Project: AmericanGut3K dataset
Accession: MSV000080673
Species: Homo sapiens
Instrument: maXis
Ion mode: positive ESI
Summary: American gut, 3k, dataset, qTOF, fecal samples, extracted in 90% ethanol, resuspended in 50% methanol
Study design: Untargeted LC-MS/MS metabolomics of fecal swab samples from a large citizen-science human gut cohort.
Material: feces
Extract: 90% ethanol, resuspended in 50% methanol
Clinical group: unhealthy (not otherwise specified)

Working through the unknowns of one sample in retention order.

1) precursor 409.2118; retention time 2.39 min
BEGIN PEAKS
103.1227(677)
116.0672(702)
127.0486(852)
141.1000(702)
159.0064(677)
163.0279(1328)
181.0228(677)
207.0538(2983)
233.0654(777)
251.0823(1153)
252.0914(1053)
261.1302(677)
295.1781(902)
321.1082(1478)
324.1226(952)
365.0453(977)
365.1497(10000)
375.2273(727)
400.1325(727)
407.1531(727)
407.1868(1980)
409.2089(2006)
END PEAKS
Tentative composition C24H29N2O4+.
Assigned peaks: 103.1227 C5H15N2+; 207.0538 C13H7N2O+; 251.0823 C15H11N2O2+ loss of C9H18O2; 295.1781 C19H23N2O+ loss of C5H6O3; 324.1226 C19H18NO4+ loss of C5H11N; 365.1497 C21H21N2O4+ loss of C3H8; 409.2089 C24H29N2O4+ (precursor)

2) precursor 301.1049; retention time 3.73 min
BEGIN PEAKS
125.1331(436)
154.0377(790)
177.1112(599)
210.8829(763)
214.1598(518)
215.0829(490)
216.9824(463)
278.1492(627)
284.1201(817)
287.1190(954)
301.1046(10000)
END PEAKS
Composition C15H18NaO5+; not identified further. Another ion of the same compound would help confirm this.

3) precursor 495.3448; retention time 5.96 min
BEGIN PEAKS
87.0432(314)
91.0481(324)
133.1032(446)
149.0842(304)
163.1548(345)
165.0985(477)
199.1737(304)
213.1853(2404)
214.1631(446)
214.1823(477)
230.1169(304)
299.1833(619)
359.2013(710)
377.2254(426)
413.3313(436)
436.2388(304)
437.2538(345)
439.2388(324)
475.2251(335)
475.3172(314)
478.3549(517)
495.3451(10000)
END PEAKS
Composition C30H48NaO4+; not identified further. Another ion of the same compound would help confirm this.

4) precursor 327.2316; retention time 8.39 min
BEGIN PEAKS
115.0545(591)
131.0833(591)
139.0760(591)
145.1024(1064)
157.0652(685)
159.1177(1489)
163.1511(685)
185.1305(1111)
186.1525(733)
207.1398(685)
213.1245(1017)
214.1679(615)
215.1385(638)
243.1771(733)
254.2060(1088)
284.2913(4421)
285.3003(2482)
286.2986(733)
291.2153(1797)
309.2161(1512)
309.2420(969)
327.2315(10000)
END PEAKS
Tentative composition C22H31O2+.

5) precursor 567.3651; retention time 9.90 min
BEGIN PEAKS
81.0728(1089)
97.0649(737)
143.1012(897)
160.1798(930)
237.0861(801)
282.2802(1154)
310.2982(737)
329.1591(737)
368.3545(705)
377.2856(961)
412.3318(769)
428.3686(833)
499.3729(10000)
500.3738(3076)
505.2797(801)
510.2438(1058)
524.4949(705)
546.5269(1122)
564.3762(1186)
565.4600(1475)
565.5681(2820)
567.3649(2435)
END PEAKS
Low-mass fragments fit 160.1798 C8H22N3+, 97.0649 C6H9O+. No confident formula. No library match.
